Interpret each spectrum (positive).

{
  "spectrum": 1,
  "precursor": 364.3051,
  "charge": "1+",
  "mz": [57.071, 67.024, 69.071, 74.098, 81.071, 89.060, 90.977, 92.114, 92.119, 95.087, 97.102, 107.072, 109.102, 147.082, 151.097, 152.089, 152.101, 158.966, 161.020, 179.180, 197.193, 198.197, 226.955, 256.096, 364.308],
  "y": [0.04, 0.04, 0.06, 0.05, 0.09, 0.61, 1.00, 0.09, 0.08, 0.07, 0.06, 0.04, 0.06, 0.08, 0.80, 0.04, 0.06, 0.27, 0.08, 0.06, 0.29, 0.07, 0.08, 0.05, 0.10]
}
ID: Likely formula C19H38O5 ([M+NH4]+, ion C19H42NO5+). Much of the strong signal is not assigned to this ion. RT 11.6 min.

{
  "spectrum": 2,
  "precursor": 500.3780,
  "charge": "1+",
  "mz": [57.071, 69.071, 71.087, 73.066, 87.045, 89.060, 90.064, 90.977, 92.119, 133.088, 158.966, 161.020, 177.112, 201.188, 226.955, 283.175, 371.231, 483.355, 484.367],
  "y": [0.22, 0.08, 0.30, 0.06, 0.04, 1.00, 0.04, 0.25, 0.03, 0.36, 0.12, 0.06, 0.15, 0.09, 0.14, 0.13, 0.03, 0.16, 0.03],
  "assignment": ["C4H9+", "C5H9+", "C5H11+", "C4H9O+", "", "C4H9O2+", "", "", "", "C6H13O3+", "", "", "C8H17O4+", "", "", "C12H27O7+", "", "C24H51O9+ loss of NH3", ""]
}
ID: [M+NH4]+ of C24H50O9; best candidate, uncertain: CCCCCCCCOCCOCCOCCOCCOCCOCCOCCOCCO. RT 11.6 min.
Candidates for C24H50O9 [M+NH4]+, with the chance of each: CCCCCCCCOCCOCCOCCOCCOCCOCCOCCOCCO (0.63) | other (0.37)

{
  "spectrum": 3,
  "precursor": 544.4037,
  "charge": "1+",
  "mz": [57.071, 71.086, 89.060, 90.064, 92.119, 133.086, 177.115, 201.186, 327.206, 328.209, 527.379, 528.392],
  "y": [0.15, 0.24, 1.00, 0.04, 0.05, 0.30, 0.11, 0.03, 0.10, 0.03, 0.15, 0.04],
  "assignment": ["C4H9+", "C5H11+", "C4H9O2+", "", "", "C6H13O3+", "", "", "", "", "C26H55O10+ loss of NH3", ""]
}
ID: [M+NH4]+ of C26H54O10; best candidate, uncertain: CCCCCCCCOCCOCCOCCOCCOCCOCCOCCOCCOCCO. RT 11.6 min.
Candidates for C26H54O10 [M+NH4]+, with the chance of each: CCCCCCCCOCCOCCOCCOCCOCCOCCOCCOCCOCCO (0.56) | CCCCC(CC)COCCOCCOCCOCCOCCOCCOCCOCCOCCO (0.07) | other (0.37)

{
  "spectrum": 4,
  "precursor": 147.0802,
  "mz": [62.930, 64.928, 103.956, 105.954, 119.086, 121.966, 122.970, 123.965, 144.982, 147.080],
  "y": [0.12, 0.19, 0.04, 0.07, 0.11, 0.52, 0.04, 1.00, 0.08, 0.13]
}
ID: Likely inorganic or metal-containing ion. RT 11.6 min.

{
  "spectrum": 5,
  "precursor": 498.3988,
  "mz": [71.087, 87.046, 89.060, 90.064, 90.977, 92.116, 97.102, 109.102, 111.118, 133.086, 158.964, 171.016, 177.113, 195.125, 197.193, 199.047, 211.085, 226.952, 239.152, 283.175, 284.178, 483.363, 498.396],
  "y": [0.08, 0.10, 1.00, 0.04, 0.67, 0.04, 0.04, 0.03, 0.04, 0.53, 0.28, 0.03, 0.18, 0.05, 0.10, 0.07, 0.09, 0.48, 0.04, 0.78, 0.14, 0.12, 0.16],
  "assignment": ["C5H11+", "C4H7O2+", "C4H9O2+", "", "", "", "C7H13+", "", "", "C6H13O3+", "", "", "C8H17O4+", "C8H19O5+", "", "C5H11O8+", "", "", "", "C12H27O7+", "", "", "C25H56NO8+ precursor"]
}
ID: Tentative composition C25H56NO8+. RT 11.6 min.
Candidates for C25H52O8 [M+NH4]+, with the chance of each: OCCCCCCCCCCCCCOCCOCCOCCOCCOCCOCCO (in silico) (0.09) | CCCCCCCCCCCC(O)COCCOCCOCCOCCOCCOCCO (in silico) (0.03) | other (0.88)

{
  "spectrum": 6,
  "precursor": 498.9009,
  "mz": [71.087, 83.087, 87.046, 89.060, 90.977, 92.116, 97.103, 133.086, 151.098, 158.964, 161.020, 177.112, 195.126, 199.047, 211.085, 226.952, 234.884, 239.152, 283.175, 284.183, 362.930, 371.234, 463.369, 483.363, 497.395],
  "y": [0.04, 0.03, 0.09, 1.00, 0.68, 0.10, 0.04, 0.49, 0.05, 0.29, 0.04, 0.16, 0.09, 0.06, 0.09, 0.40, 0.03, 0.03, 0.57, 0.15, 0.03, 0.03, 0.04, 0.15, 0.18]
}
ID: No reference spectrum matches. No confident formula. Small ions: 89.060 C4H9O2+, 87.046 C4H7O2+. RT 11.6 min.

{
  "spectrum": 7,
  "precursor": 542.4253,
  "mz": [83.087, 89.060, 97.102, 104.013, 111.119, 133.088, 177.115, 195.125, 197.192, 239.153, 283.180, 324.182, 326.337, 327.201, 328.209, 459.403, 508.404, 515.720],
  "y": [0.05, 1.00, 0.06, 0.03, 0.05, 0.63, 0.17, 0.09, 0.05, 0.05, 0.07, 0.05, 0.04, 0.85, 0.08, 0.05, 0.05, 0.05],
  "assignment": ["C6H11+", "C4H9O2+", "C7H13+", "", "C8H15+", "", "", "C8H19O5+", "C13H25O+", "", "", "", "", "C14H31O8+", "", "", "", ""]
}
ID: Tentative composition C27H60NO9+. RT 11.7 min.

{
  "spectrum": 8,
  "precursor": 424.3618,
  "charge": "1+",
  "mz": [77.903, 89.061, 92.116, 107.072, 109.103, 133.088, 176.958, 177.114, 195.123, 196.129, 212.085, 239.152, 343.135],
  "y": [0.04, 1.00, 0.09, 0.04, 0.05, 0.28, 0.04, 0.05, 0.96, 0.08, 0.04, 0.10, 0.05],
  "assignment": ["", "", "", "C4H11O3+", "C8H13+", "", "", "", "C8H19O5+", "", "", "C10H23O6+ loss of C12H27N", ""]
}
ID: Tentative composition C22H50NO6+. RT 11.7 min.

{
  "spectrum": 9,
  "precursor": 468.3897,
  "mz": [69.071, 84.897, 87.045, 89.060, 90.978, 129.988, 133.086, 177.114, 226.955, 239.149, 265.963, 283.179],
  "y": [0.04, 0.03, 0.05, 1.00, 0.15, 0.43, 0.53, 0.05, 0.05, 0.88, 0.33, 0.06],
  "assignment": ["C5H9+", "", "C4H7O2+", "", "", "", "", "", "", "C10H23O6+", "", "C12H27O7+ loss of C12H27N"]
}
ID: [M+NH4]+ of C24H50O7; a weak lead is Hexaethylene glycol monododecyl ether, CCCCCCCCCCCCOCCOCCOCCOCCOCCOCCO or something close to it. RT 11.7 min.
Candidates for C24H50O7 [M+NH4]+, with the chance of each: OCCCCCCCCCCCCCCOCCOCCOCCOCCOCCO (in silico) (0.08) | CCCCCCCCCCCCC(O)COCCOCCOCCOCCOCCO (0.06) | Hexaethylene glycol monododecyl ether, CCCCCCCCCCCCOCCOCCOCCOCCOCCOCCO (0.04) | other (0.82)

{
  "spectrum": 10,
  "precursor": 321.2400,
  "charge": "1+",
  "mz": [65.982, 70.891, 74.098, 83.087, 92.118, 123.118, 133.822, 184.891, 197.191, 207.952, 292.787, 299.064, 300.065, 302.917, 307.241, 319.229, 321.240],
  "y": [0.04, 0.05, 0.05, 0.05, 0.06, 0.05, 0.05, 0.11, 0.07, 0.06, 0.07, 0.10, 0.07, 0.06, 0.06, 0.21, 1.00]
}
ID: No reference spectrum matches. No confident formula. Small ions: 123.118 C9H15+, 83.087 C6H11+, 74.098 C4H12N+. RT 11.7 min.

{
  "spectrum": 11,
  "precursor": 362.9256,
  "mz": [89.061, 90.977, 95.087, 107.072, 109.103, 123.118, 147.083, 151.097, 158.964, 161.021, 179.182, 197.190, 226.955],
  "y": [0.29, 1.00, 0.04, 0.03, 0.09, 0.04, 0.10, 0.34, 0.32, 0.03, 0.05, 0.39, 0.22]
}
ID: Likely inorganic or metal-containing ion. This scan alone may not settle the call. RT 11.7 min.

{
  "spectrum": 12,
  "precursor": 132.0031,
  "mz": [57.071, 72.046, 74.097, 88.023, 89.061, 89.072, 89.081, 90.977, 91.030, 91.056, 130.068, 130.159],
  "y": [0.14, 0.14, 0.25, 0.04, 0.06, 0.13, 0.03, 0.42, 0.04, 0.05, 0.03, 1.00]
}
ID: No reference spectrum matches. No confident formula. RT 11.7 min.

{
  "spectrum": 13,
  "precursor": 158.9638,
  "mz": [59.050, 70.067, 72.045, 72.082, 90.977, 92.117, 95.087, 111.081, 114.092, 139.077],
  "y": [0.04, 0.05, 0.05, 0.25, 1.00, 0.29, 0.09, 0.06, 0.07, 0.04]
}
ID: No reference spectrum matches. No confident formula. RT 11.7 min.

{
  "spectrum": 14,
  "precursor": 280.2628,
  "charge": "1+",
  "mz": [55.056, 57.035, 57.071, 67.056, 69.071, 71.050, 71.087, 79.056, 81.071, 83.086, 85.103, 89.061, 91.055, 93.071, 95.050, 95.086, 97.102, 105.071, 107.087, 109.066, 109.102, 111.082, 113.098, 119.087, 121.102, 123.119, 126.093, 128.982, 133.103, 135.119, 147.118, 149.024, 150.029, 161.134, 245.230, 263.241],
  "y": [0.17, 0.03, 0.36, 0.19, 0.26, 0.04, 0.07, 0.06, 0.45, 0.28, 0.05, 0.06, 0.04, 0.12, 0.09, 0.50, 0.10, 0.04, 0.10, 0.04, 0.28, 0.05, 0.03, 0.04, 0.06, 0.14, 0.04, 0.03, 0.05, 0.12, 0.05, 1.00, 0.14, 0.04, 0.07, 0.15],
  "assignment": ["C4H7+", "", "C4H9+", "C5H7+", "C5H9+", "C4H7O+", "C5H11+", "C6H7+", "C6H9+ loss of C12H25NO", "C6H11+ loss of C12H23NO", "C6H13+ loss of C12H21NO", "", "C7H7+ loss of C11H27NO", "C7H9+ loss of C11H25NO", "C6H7O+ loss of C12H27N", "C7H11+ loss of C11H23NO", "C7H13+ loss of C11H21NO", "C8H9+ loss of C10H25NO", "C8H11+ loss of C10H23NO", "C7H9O+ loss of C11H25N", "C8H13+ loss of C10H21NO", "C7H11O+ loss of C11H23N", "", "C9H11+ loss of C9H23NO", "C9H13+ loss of C9H21NO", "C9H15+ loss of C9H19NO", "", "", "C10H13+ loss of C8H21NO", "", "C11H15+ loss of C7H19NO", "", "", "", "", ""]
}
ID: Ion formula C18H34NO+; adduct and structure open. RT 11.7 min.

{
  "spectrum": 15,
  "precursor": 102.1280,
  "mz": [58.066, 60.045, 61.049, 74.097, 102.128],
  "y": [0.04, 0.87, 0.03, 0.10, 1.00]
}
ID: Likely formula C6H15N ([M+H]+, ion C6H16N+). RT 11.7 min.

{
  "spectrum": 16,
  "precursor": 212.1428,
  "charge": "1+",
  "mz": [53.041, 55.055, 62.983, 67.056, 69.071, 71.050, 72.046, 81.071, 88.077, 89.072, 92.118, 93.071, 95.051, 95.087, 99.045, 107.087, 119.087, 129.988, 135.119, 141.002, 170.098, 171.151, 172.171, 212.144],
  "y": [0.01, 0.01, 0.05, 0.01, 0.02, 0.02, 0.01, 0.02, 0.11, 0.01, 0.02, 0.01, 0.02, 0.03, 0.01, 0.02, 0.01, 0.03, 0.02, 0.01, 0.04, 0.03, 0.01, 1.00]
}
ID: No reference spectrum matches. No confident formula. Small ions: 135.119 C10H15+, 107.087 C8H11+, 95.087 C7H11+, 95.051 C6H7O+, 93.071 C7H9+, 81.071 C6H9+, 69.071 C5H9+, 55.055 C4H7+. RT 11.7 min.

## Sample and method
Study organism: Law enforcement seizures, Powder
Preparation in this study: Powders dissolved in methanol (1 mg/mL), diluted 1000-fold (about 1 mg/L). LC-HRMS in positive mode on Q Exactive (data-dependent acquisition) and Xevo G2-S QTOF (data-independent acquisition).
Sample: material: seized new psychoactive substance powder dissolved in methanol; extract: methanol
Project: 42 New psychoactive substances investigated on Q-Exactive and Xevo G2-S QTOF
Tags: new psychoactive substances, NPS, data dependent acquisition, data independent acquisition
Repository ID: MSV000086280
